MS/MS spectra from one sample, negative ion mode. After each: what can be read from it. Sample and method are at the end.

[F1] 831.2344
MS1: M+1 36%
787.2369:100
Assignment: Tentative composition C39H43O20-. This scan alone may not settle the call. Elutes at 3444 s. CE 35.

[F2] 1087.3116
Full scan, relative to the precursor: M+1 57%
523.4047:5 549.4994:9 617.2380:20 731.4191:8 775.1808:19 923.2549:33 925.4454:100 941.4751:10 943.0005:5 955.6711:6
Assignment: Tentative composition C54H55O24-. This scan alone may not settle the call. Some main peaks are unassigned, so the spectrum may be mixed. Elutes at 3387 s. CE 35.

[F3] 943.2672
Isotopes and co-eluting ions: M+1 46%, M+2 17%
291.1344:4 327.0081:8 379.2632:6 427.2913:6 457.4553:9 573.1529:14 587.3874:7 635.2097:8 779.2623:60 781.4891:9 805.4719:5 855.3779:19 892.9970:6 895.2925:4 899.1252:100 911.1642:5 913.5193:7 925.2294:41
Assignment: Tentative composition C48H47O20-. This scan alone may not settle the call. Some main peaks are unassigned, so the spectrum may be mixed. Elutes at 3304 s. CE 35.

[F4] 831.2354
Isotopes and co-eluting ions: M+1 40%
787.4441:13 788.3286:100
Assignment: Tentative composition C39H43O20-. This scan alone may not settle the call. Some main peaks are unassigned, so the spectrum may be mixed. Elutes at 3442 s. CE 35.

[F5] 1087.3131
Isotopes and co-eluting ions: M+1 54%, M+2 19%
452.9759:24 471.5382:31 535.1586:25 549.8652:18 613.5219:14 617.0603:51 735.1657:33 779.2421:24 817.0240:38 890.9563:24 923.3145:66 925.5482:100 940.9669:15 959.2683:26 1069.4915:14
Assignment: Tentative composition C54H55O24-. This scan alone may not settle the call. Elutes at 3389 s. CE 35.

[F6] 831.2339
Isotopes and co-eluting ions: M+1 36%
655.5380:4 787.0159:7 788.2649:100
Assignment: Tentative composition C39H43O20-. This scan alone may not settle the call. Some main peaks are unassigned, so the spectrum may be mixed. Elutes at 3446 s. CE 35.

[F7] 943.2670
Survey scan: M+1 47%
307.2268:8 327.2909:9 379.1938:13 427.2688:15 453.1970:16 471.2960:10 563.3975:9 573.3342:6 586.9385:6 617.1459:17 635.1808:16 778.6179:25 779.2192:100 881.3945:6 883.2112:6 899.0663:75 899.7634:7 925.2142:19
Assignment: Tentative composition C48H47O20-. Elutes at 3367 s. CE 35.

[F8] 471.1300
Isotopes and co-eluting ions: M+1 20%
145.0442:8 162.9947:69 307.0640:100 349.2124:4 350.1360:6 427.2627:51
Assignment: Composition C24H23O10-; not identified further. This scan alone may not settle the call. Some main peaks are unassigned, so the spectrum may be mixed. Elutes at 3350 s. CE 35.

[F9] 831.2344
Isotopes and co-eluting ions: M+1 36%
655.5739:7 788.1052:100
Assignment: Tentative composition C39H43O20-. This scan alone may not settle the call. Some main peaks are unassigned, so the spectrum may be mixed. Elutes at 3444 s. CE 35.

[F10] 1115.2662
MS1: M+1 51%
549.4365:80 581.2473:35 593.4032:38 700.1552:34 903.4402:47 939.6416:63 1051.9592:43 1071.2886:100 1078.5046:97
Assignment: Tentative composition C54H51O26-. This scan alone may not settle the call. Some main peaks are unassigned, so the spectrum may be mixed. Elutes at 3364 s. CE 35.

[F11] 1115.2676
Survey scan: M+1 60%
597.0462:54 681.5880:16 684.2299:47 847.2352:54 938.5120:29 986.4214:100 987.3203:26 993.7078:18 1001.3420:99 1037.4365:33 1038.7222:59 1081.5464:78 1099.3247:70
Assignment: Tentative composition C54H51O26-. This scan alone may not settle the call. Some main peaks are unassigned, so the spectrum may be mixed. Elutes at 3348 s. CE 35.

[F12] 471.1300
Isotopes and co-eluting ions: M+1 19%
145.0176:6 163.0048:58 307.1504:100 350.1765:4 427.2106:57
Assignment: Composition C24H23O10-; not identified further. This scan alone may not settle the call. Some main peaks are unassigned, so the spectrum may be mixed. Elutes at 3348 s. CE 35.

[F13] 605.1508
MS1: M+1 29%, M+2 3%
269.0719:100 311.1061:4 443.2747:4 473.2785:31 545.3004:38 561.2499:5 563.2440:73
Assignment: Composition C28H29O15-; not identified further. This scan alone may not settle the call. Some main peaks are unassigned, so the spectrum may be mixed. Elutes at 3308 s. CE 35.

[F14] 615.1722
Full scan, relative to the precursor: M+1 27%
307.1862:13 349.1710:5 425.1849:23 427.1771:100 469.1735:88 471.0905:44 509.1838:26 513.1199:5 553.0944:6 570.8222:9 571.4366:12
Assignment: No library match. Ranked ion formulas (unconfirmed): C22H37N2O14P2- (score 0.40, explains 82%). Elutes at 3322 s. CE 35.

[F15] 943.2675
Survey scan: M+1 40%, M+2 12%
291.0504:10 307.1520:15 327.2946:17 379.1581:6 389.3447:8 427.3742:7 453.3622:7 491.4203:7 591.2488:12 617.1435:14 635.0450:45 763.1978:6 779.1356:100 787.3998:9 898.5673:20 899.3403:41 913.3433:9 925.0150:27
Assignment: Tentative composition C48H47O20-. This scan alone may not settle the call. Some main peaks are unassigned, so the spectrum may be mixed. Elutes at 3365 s. CE 35.

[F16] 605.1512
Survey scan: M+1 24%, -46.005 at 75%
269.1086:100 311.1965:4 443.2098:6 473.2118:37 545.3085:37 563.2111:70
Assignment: Tentative composition C28H29O15-. This scan alone may not settle the call. Some main peaks are unassigned, so the spectrum may be mixed. Elutes at 3368 s. CE 35.

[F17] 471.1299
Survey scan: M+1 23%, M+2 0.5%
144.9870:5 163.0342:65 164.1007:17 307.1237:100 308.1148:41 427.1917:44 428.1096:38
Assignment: Composition C24H23O10-; not identified further. This scan alone may not settle the call. Some main peaks are unassigned, so the spectrum may be mixed. Elutes at 3357 s. CE 35.

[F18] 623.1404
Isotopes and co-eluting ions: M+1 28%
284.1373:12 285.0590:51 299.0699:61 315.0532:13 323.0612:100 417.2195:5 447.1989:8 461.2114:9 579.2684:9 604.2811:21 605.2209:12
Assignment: Tentative composition C31H27O14-. Elutes at 3305 s. CE 35.

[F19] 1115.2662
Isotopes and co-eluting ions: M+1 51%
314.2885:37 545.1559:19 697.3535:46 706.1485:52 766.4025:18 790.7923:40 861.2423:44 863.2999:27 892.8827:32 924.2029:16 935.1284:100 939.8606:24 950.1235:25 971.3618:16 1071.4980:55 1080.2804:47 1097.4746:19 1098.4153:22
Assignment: Tentative composition C54H51O26-. This scan alone may not settle the call. Some main peaks are unassigned, so the spectrum may be mixed. Elutes at 3364 s. CE 35.

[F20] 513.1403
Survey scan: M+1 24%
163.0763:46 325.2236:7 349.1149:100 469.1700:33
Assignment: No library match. Ranked ion formulas (unconfirmed): C16H34O14PS- (score 0.44, explains 91%). Elutes at 3447 s. CE 35.

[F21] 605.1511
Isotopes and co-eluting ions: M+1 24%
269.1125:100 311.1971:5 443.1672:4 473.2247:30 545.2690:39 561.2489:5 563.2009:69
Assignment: Tentative composition C28H29O15-. This scan alone may not settle the call. Some main peaks are unassigned, so the spectrum may be mixed. Elutes at 3313 s. CE 35.

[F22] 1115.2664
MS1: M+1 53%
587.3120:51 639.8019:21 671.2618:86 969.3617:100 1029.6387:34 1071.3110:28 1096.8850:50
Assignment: Tentative composition C54H51O26-. This scan alone may not settle the call. Some main peaks are unassigned, so the spectrum may be mixed. Elutes at 3362 s. CE 35.

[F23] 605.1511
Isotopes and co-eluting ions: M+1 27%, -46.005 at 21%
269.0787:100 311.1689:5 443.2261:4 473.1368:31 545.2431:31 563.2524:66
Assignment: Tentative composition C28H29O15-. Some main peaks are unassigned, so the spectrum may be mixed. Elutes at 3372 s. CE 35.

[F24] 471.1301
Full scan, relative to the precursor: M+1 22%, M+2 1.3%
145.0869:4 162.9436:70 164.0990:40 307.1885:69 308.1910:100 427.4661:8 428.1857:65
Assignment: Composition C24H23O10-; not identified further. This scan alone may not settle the call. Some main peaks are unassigned, so the spectrum may be mixed. Elutes at 3353 s. CE 35.

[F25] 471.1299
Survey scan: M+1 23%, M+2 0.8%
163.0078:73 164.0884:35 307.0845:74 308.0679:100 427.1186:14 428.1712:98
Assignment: Composition C24H23O10-; not identified further. This scan alone may not settle the call. Some main peaks are unassigned, so the spectrum may be mixed. Elutes at 3354 s. CE 35.

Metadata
Listed for the study as a whole: Petroselinum crispum, blank sample
Mass spectrometer: LTQ-FT (Thermo Fisher Scientific)
Sample metadata: tissue: shoot; organism: Petroselinum crispum; treatment: greenhouse grown, 15N labeled; cultivar: Paramount
Dataset: LC-MS analysis of parsley
Accession: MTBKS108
